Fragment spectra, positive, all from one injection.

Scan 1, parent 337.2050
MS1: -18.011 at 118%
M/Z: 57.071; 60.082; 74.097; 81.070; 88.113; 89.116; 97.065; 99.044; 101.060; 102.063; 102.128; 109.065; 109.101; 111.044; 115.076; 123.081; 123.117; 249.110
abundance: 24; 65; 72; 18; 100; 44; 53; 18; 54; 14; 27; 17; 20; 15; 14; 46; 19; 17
By mass alone: 123.117 C9H15+, 123.081 C8H11O+, 115.076 C6H11O2+, 111.044 C6H7O2+, 109.101 C8H13+, 109.065 C7H9O+, 102.128 C6H16N+, 101.060 C5H9O2+, 99.044 C5H7O2+, 97.065 C6H9O+, 88.113 C5H14N+, 81.070 C6H9+, 74.097 C4H12N+, 60.082 C3H10N+. RT = 402 s Energy setting: 30.

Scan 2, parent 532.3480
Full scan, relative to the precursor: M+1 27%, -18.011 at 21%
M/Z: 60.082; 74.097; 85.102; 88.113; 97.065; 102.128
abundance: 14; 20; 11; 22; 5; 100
Ranked ion formulas (unconfirmed): C27H50NO9+ (score 0.89, explains 97%). Under C27H50NO9+: fragments: 97.065 C6H9O+, 85.102 C6H13+. RT = 403 s Energy setting: 30.

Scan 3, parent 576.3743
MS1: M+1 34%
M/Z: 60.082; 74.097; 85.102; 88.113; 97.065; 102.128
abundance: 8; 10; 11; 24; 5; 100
Ranked ion formulas (unconfirmed): C29H54NO10+ (score 0.86, explains 80%). Under C29H54NO10+: fragment formulas: 97.065 C6H9O+, 85.102 C6H13+. RT = 403 s Energy setting: 30.

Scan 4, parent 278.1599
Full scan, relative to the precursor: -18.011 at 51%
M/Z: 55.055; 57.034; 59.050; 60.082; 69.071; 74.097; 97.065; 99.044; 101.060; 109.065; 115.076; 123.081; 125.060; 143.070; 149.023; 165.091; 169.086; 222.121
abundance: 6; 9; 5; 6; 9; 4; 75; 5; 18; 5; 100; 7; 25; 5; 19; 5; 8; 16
Likely formula C12H20O6 ([M+NH4]+, ion C12H24NO6+). RT = 404 s Energy setting: 30.
Peak assignments: 55.055 C4H7+ | 57.034 C3H5O+ | 59.050 C3H7O+ | 69.071 C5H9+ | 97.065 C6H9O+ | 99.044 C5H7O2+ | 101.060 C5H9O2+ | 109.065 C7H9O+ | 115.076 C6H11O2+ | 123.081 C8H11O+ | 125.060 C7H9O2+ | 143.070 C7H11O3+ | 149.023 C8H5O3+ | 165.091 C10H13O2+ | 169.086 C9H13O3+

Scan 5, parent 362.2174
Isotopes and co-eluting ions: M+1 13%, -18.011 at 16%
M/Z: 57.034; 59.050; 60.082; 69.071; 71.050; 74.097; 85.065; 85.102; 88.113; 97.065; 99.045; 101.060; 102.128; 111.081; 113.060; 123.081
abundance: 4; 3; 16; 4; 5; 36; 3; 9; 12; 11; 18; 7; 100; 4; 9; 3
Ion formula probably C17H32NO7+. RT = 407 s Energy setting: 30.
Peak assignments: 71.050 C4H7O+ | 85.102 C6H13+ | 97.065 C6H9O+ | 99.045 C5H7O2+ | 101.060 C5H9O2+ | 111.081 C7H11O+ | 113.060 C6H9O2+

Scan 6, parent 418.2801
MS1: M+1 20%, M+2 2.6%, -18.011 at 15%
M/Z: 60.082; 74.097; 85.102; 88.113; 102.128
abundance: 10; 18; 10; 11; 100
Ion formula probably C21H40NO7+. This spectrum alone may not be enough to confirm it. RT = 409 s Energy setting: 30.
Peak assignments: 85.102 C6H13+

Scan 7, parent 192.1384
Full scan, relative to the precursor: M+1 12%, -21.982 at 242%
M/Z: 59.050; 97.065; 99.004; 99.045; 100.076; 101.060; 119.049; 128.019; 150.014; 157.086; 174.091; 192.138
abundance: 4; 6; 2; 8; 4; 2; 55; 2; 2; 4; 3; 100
Ion formula probably C12H18NO+. This spectrum alone may not be enough to confirm it. RT = 410 s Energy setting: 30.
Peak assignments: 59.050 C3H7O+ | 97.065 C6H9O+ | 100.076 C5H10NO+ | 119.049 C8H7O+ | 192.138 C12H18NO+ precursor

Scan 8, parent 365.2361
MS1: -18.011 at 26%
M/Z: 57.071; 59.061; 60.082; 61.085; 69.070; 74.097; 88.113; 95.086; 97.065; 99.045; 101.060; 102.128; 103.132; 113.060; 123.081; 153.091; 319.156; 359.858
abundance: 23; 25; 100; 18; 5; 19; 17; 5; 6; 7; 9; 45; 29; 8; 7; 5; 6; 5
Ion formula probably C17H34NO7+. What was isolated is the M+1 isotope of that ion. RT = 410 s Energy setting: 30.

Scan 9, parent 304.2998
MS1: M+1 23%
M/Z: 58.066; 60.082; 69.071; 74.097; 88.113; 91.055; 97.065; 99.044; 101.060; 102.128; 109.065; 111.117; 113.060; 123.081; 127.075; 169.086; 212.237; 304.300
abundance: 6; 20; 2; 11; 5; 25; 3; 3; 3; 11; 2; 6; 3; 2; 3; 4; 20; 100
[M]+ of C21H38N; probably Benzododecinium, CCCCCCCCCCCC[N+](C)(C)Cc1ccccc1 or a near isomer. RT = 411 s Energy setting: 30.
Peak assignments: 58.066 C3H8N+ | 60.082 C3H10N+ | 69.071 C5H9+ | 74.097 C4H12N+ | 88.113 C5H14N+ | 91.055 C7H7+ | 102.128 C6H16N+ | 111.117 C8H15+ | 212.237 C14H30N+ | 304.300 C21H38N+ precursor
Structure candidates for C21H38N [M]+, most likely first: Benzododecinium, CCCCCCCCCCCC[N+](C)(C)Cc1ccccc1: 35% | none of these: 65%

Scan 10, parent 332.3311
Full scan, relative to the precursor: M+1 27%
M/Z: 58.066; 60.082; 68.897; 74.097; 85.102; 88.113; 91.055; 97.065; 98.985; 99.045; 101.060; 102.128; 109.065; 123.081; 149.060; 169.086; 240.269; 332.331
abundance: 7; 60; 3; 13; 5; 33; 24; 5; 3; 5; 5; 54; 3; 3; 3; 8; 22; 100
[M]+ of C23H42N; probably Benzyl-dimethyl-tetradecylammonium, CCCCCCCCCCCCCC[N+](C)(C)Cc1ccccc1 or a near isomer. RT = 412 s Energy setting: 30.
Peak assignments: 58.066 C3H8N+ | 60.082 C3H10N+ | 74.097 C4H12N+ | 85.102 C6H13+ | 88.113 C5H14N+ | 91.055 C7H7+ | 102.128 C6H16N+ | 240.269 C16H34N+ | 332.331 C23H42N+ precursor
Structure candidates for C23H42N [M]+, most likely first: Benzyl-dimethyl-tetradecylammonium, CCCCCCCCCCCCCC[N+](C)(C)Cc1ccccc1: 27% | none of these: 73%

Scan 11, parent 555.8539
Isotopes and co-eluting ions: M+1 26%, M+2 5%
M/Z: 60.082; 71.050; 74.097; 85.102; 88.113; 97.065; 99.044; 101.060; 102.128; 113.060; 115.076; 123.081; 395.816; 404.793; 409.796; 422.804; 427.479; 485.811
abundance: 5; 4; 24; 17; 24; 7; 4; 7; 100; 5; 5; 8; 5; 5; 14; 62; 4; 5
Neutral losses: C6H10O4 to 409.796. By mass alone: 123.081 C8H11O+, 102.128 C6H16N+, 101.060 C5H9O2+, 97.065 C6H9O+, 88.113 C5H14N+, 85.102 C6H13+, 74.097 C4H12N+. RT = 412 s Energy setting: 30.

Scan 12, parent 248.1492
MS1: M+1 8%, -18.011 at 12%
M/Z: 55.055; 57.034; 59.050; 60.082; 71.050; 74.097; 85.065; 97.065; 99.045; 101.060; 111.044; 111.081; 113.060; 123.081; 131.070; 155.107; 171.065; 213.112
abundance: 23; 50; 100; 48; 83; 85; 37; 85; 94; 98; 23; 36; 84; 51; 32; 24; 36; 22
Ion formula probably C11H22NO5+. RT = 412 s Energy setting: 30.
Peak assignments: 55.055 C4H7+ | 57.034 C3H5O+ | 59.050 C3H7O+ | 71.050 C4H7O+ | 85.065 C5H9O+ | 97.065 C6H9O+ | 99.045 C5H7O2+ | 101.060 C5H9O2+ | 111.044 C6H7O2+ | 111.081 C7H11O+ | 113.060 C6H9O2+ | 123.081 C8H11O+ | 131.070 C6H11O3+ | 155.107 C9H15O2+ | 171.065 C8H11O4+ | 213.112 C11H17O4+

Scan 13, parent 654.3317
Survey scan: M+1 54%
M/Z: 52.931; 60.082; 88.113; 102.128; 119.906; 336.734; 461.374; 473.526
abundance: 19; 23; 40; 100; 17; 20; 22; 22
By mass alone: 102.128 C6H16N+, 88.113 C5H14N+, 60.082 C3H10N+. RT = 412 s Energy setting: 30.

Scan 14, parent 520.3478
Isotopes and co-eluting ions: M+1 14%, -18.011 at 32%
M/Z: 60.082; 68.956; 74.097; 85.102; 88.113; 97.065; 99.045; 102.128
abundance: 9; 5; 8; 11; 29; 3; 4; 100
Ranked ion formulas (unconfirmed): C26H50NO9+ (score 0.87, explains 93%). Under C26H50NO9+: main product ions: 102.128 C6H16N+, 99.045 C5H7O2+, 88.113 C5H14N+, 85.102 C6H13+, 74.097 C4H12N+, 60.082 C3H10N+. RT = 414 s Energy setting: 30.

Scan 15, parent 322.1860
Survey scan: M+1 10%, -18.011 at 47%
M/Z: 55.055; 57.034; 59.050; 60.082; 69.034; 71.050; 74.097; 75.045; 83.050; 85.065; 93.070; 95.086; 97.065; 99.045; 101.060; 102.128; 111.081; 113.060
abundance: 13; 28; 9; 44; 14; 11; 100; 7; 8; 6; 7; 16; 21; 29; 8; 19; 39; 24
Ion formula probably C14H28NO7+. RT = 415 s Energy setting: 30.
Peak assignments: 55.055 C4H7+ | 57.034 C3H5O+ | 59.050 C3H7O+ | 69.034 C4H5O+ | 71.050 C4H7O+ | 75.045 C3H7O2+ | 83.050 C5H7O+ | 85.065 C5H9O+ | 93.070 C7H9+ | 95.086 C7H11+ | 97.065 C6H9O+ | 99.045 C5H7O2+ | 101.060 C5H9O2+ | 111.081 C7H11O+ | 113.060 C6H9O2+

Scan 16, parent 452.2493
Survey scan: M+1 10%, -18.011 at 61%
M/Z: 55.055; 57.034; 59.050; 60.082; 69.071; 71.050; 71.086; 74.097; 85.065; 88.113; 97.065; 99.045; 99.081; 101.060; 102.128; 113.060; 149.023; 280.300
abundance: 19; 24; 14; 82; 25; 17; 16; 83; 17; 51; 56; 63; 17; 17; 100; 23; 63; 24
Ranked ion formulas (unconfirmed): C20H38NO10+ (score 0.86, explains 96%). Under C20H38NO10+: main product ions: 149.023 C8H5O3+, 113.060 C6H9O2+, 101.060 C5H9O2+, 99.081 C6H11O+, 99.045 C5H7O2+, 97.065 C6H9O+, 85.065 C5H9O+, 71.086 C5H11+, 71.050 C4H7O+, 69.071 C5H9+, 59.050 C3H7O+, 57.034 C3H5O+, 55.055 C4H7+. RT = 415 s Energy setting: 30.

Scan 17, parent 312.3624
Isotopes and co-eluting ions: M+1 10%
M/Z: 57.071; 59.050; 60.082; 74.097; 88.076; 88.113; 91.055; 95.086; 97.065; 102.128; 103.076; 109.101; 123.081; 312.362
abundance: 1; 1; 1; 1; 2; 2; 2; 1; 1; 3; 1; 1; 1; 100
Ion formula probably C21H46N+. RT = 416 s Energy setting: 30.

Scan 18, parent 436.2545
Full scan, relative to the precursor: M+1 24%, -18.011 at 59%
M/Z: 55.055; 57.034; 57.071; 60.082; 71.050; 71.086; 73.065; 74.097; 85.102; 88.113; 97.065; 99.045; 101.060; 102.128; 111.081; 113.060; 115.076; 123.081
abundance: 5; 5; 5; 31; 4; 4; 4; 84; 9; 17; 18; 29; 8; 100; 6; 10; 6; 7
Ion formula probably C20H38NO9+. This spectrum alone may not be enough to confirm it. RT = 416 s Energy setting: 30.
Peak assignments: 55.055 C4H7+ | 57.034 C3H5O+ | 57.071 C4H9+ | 71.050 C4H7O+ | 73.065 C4H9O+ | 85.102 C6H13+ | 97.065 C6H9O+ | 99.045 C5H7O2+ | 101.060 C5H9O2+ | 111.081 C7H11O+ | 113.060 C6H9O2+ | 115.076 C6H11O2+ | 123.081 C8H11O+

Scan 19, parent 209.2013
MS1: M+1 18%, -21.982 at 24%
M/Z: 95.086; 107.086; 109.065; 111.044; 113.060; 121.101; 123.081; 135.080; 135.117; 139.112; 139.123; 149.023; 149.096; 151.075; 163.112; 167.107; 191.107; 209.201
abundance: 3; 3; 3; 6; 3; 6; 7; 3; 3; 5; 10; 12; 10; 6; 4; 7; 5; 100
Ion formula probably C13H25N2+. This spectrum alone may not be enough to confirm it. RT = 416 s Energy setting: 30.

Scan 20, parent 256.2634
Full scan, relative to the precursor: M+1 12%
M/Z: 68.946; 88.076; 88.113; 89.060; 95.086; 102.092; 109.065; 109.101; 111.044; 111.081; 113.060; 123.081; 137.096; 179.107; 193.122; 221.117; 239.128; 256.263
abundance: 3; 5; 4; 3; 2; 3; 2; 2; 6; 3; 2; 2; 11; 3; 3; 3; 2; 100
Ion formula probably C16H34NO+. RT = 418 s Energy setting: 30.

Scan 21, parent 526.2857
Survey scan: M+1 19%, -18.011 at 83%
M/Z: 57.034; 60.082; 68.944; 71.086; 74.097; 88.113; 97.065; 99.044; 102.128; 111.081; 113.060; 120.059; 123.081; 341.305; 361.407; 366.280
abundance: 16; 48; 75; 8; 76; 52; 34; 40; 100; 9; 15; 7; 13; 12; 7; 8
By mass alone: 123.081 C8H11O+, 113.060 C6H9O2+, 111.081 C7H11O+, 102.128 C6H16N+, 99.044 C5H7O2+, 97.065 C6H9O+, 88.113 C5H14N+, 74.097 C4H12N+, 71.086 C5H11+, 60.082 C3H10N+. RT = 418 s Energy setting: 30.

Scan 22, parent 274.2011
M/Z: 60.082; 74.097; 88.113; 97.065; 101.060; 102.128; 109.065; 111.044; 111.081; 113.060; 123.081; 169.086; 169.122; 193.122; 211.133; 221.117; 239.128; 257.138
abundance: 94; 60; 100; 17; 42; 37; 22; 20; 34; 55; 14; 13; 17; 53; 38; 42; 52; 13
Ion formula probably C14H28NO4+. The spectrum may be mixed. RT = 420 s Energy setting: 30.
Peak assignments: 97.065 C6H9O+ | 101.060 C5H9O2+ | 109.065 C7H9O+ | 111.044 C6H7O2+ | 111.081 C7H11O+ | 113.060 C6H9O2+ | 123.081 C8H11O+ | 169.122 C10H17O2+ | 193.122 C12H17O2+ | 211.133 C12H19O3+

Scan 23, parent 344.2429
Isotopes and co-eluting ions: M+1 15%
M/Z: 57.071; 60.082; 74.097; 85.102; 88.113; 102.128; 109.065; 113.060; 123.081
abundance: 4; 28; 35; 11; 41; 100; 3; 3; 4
Ion formula probably C18H34NO5+. RT = 422 s Energy setting: 30.
Peak assignments: 57.071 C4H9+ | 60.082 C3H10N+ | 74.097 C4H12N+ | 85.102 C6H13+ | 88.113 C5H14N+ | 102.128 C6H16N+

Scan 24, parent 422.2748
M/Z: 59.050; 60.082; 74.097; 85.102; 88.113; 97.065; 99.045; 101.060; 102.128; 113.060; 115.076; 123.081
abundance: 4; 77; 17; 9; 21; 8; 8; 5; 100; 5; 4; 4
Ranked ion formulas (unconfirmed): C20H40NO8+ (score 0.88, explains 93%). Under C20H40NO8+: fragments: 115.076 C6H11O2+, 113.060 C6H9O2+, 101.060 C5H9O2+, 99.045 C5H7O2+, 97.065 C6H9O+, 85.102 C6H13+. The spectrum may be mixed. RT = 422 s Energy setting: 30.

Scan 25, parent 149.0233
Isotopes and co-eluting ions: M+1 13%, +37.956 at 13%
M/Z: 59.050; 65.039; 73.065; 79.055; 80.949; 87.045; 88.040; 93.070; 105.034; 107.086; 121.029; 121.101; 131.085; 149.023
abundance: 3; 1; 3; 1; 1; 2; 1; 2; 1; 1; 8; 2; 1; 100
Composition C8H5O3+; not identified further. RT = 422 s Energy setting: 30.

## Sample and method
Organism: Homo sapiens
Acquired on: Thermo Q Exactive Orbitrap
Run details: extract: methanol/MTBE/water lipid extraction (upper MTBE phase); strain: MiaPaCa-2; material: pancreatic cancer cells; chromatography: Reversed phase; Cadenza CD-C18 HPLC column (3.0 μm) 2.0 mm i.d. x 150 mm length (Imtakt, CD025)
Dataset: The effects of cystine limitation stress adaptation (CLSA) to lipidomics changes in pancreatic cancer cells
